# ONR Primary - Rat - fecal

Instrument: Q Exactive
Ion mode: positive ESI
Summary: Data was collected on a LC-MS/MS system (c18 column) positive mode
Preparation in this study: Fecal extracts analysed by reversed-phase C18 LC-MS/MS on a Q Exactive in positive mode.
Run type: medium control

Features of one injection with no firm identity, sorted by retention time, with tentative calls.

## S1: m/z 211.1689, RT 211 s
55.055 251 C4H7+
67.055 243 C5H7+
79.054 137 C6H7+
81.034 999 C5H5O+
81.070 355 C6H9+
83.049 426 C5H7O+
83.086 476 C6H11+
88.952 109
91.054 153 C7H7+
93.070 117 C7H9+
95.049 331 C6H7O+
95.086 112 C7H11+
105.070 244 C8H9+
107.085 257 C8H11+
111.080 271 C7H11O+
112.047 97
119.086 120
128.951 363
129.070 107
133.101 236 C10H13+ loss of C3H10O2
146.961 353
147.117 131 C11H15+ loss of C2H8O2
157.101 100
167.071 106
175.112 104
179.070 101
192.110 93
193.123 559
C13H23O2+; most likely C13H22O2 as [M+H]+. No structure assigned.

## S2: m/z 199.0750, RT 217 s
74.097 113
88.968 6
91.054 52 C7H7+
100.076 33
117.959 7
128.062 31 C10H8+•
128.951 24
141.070 7
146.961 7
156.057 36 C11H8O+•
158.961 8
168.057 184 C12H8O+•
169.062 20
171.080 76 C12H11O+ loss of CO
184.052 88 C12H8O2+•
199.075 999 C13H11O2+ (precursor)
Tentative composition C13H11O2+.

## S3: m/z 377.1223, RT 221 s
71.013 57 C3H3O2+
83.084 44
102.099 35
125.060 63 C7H9O2+
135.044 51 C8H7O2+
137.060 77 C8H9O2+
151.039 999 C8H7O3+
153.055 247 C8H9O3+
167.071 56 C9H11O3+
177.055 41 C10H9O3+
178.063 735 C10H10O3+•
179.069 54
181.050 366 C9H9O4+
195.066 170 C10H11O4+
196.073 526 C10H12O4+•
327.123 48
C19H21O8+; most likely C19H20O8 as [M+H]+. No structure assigned.

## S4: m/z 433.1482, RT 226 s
107.049 68 C7H7O+
161.060 72 C10H9O2+
167.070 210 C9H11O3+
181.049 999 C9H9O4+
182.053 35
193.086 145 C11H13O3+
221.081 372 C12H13O4+
249.075 113
403.138 235 C21H23O8+ loss of CH2O
404.141 34
C22H25O9+; most likely C22H24O9 as [M+H]+. No structure assigned.
Structure candidates for C22H24O9 [M+H]+, most likely first: 0.18 C=C(C(=O)c1cc(OC)c(O)c(OC)c1)C(CO)C(=O)c1cc(OC)c(O)c(OC)c1 | 0.09 COc1cc(C2OC(=O)C3C(c4cc(OC)c(O)c(OC)c4)OCC23)cc(OC)c1O (in silico) | 0.73 something else

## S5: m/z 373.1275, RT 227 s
71.013 123 C3H3O2+
111.044 99 C6H7O2+
125.060 50 C7H9O2+
135.044 59 C8H7O2+
139.039 52 C7H7O3+
146.037 48
147.044 110 C9H7O2+
150.068 49
151.039 999 C8H7O3+
153.055 155 C8H9O3+
165.055 86 C9H9O3+
167.071 99 C9H11O3+
175.075 50 C11H11O2+
177.055 246 C10H9O3+
178.062 957 C10H10O3+•
179.070 144 C10H11O3+
195.066 110 C10H11O4+
196.073 443 C10H12O4+•
203.071 133 C12H11O3+
240.232 45
269.118 53 C17H17O3+
283.098 48
297.112 55 C18H17O4+ loss of C2H4O3
312.288 358
313.294 45
325.109 52
343.118 441 C19H19O6+ loss of CH2O
373.127 131 C20H21O7+ (precursor)
C20H21O7+; most likely C20H20O7 as [M+H]+. No structure assigned.
Structure candidates for C20H20O7 [M+H]+, most likely first: 0.18 COc1cc(C(=O)C(CO)Oc2ccc(C=CC=O)cc2OC)ccc1O (in silico) | 0.82 something else

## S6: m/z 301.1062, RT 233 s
68.086 39
95.049 95 C6H7O+
107.050 48 C7H7O+
123.044 390 C7H7O2+
124.052 882 C7H8O2+•
145.029 68 C9H5O2+
149.061 109 C9H9O2+
177.056 210 C10H9O3+
181.065 199 C13H9O+
195.080 75 C14H11O+
211.207 45
213.091 85 C14H13O2+ loss of C3H4O3
223.076 262 C15H11O2+ loss of C2H6O3
226.063 58
227.069 62 C14H11O3+ loss of C3H6O2
241.086 285 C15H13O3+ loss of C2H4O2
255.102 70 C16H15O3+ loss of CH2O2
268.073 62
269.081 271 C16H13O4+ loss of CH4O
283.096 260 C17H15O4+ loss of H2O
287.857 49
301.107 999 C17H17O5+ (precursor)
C17H17O5+; most likely C17H16O5 as [M+H]+. No structure assigned.
Structure candidates for C17H16O5 [M+H]+, most likely first: 0.42 COc1cc(C=C(C=O)Oc2ccccc2OC)ccc1O | 0.03 2,3-bis(4-hydroxy-3-methoxyphenyl)prop-2-enal, COc1cc(C=C(C=O)c2ccc(O)c(OC)c2)ccc1O | 0.55 something else

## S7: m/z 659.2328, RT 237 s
84.053 62
114.993 55
167.071 250 C9H11O3+
181.050 999 C9H9O4+
221.081 87 C12H13O4+
233.081 70 C13H13O4+
235.096 385 C13H15O4+
415.138 101 C22H23O8+
C33H39O14+; most likely C33H38O14 as [M+H]+. No structure assigned.

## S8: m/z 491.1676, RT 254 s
95.917 53
121.029 999 C7H5O2+
122.997 59
135.022 64
167.070 65 C9H11O3+
294.086 569 C16H15NaO4+•
321.111 108
327.407 59
353.139 357 C21H21O5+
382.214 61
491.166 566 C26H28NaO8+ (precursor)
C26H28NaO8+; most likely C26H28O8 as [M+Na]+. No structure assigned.
Structure candidates for C26H28O8 [M+Na]+, most likely first: 0.12 COc1cc(C(O)C(CO)Oc2c(OC)cc3c(c2OC)-c2ccc(O)cc2CC3)ccc1O (in silico) | 0.88 something else

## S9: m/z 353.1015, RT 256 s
79.921 21
173.059 25
191.070 24 C11H11O3+
194.072 36
205.065 31 C15H9O+
206.071 27
211.074 27
222.068 41 C15H10O2+•
236.083 32
237.091 205 C16H13O2+
239.071 22 C15H11O3+
250.061 41 C16H10O3+•
263.071 24
265.086 396 C17H13O3+ loss of C3H4O3
266.091 114
267.064 26
278.090 28
280.073 27
282.090 199
289.085 33
293.080 337 C18H13O4+ loss of C2H4O2
294.086 30
297.111 24
307.096 35 C19H15O4+ loss of CH2O2
310.083 119 C18H14O5+•
321.112 41
325.107 321 C19H17O5+ loss of CO
353.102 999 C20H17O6+ (precursor)
C20H17O6+; most likely C20H16O6 as [M+H]+. No structure assigned.

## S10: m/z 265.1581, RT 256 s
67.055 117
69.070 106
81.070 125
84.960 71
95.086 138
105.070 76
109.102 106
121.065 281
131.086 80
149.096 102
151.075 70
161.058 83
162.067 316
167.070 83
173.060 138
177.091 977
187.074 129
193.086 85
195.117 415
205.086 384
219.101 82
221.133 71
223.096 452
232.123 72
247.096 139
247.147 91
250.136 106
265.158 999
Tentative composition C19H21O+. A better scan would help confirm this.

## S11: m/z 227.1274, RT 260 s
55.055 215 C4H7+
67.055 235 C5H7+
69.070 65 C5H9+
79.055 147 C6H7+
81.070 269 C6H9+
83.086 243 C6H11+
90.977 60
91.054 64 C7H7+
93.070 195 C7H9+
95.086 210 C7H11+
97.101 482 C7H13+
107.086 287 C8H11+
109.101 134 C8H13+
121.101 137 C9H13+
125.096 555 C8H13O+
135.080 86 C9H11O+ loss of C3H8O3
138.128 45
163.148 211
167.070 232 C9H11O3+ loss of C3H8O
171.102 56 C9H15O3+ loss of C3H4O
171.116 51
177.054 66
180.175 563
181.159 51
181.177 126
189.112 310 C9H17O4+ loss of C3H2
208.169 59
227.127 999 C12H19O4+ (precursor)
Ion formula C12H19O4+; adduct and structure open.

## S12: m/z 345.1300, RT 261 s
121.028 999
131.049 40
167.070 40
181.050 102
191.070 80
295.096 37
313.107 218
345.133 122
Candidate ion formulas, none certain: C12H26O9P+ (59% of fragment height); C17H22NaO6+ (63% of fragment height). Top candidate: [M+H]+ of C12H25O9P. Assuming C12H26O9P+: fragments: 191.070 C11H11O3+, 181.050 C9H9O4+, 167.070 C9H11O3+, 121.028 C7H5O2+.

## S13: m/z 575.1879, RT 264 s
119.049 23
201.052 127 C10H10NaO3+
202.060 697 C10H11NaO3+•
216.040 96 C10H9NaO4+•
243.063 38 C12H12NaO4+
379.359 21
395.109 39 C20H20NaO7+
536.504 24
575.188 999 C30H32NaO10+ (precursor)
Tentative composition C30H32NaO10+.

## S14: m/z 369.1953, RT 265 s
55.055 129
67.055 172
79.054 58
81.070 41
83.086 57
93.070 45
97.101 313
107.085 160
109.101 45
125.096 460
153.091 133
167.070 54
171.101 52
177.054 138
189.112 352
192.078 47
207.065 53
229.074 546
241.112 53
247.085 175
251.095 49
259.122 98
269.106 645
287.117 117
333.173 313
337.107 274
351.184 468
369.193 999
By mass alone: 171.101 C9H15O3+, 167.070 C9H11O3+, 153.091 C9H13O2+, 125.096 C8H13O+, 109.101 C8H13+, 107.085 C8H11+, 97.101 C7H13+, 93.070 C7H9+, 83.086 C6H11+, 81.070 C6H9+, 79.054 C6H7+, 67.055 C5H7+.

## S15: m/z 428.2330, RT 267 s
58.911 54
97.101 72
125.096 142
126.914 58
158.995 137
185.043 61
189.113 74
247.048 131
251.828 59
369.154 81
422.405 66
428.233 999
Tentative composition C20H36NaO8+. What was isolated is the M+1 isotope of that ion.
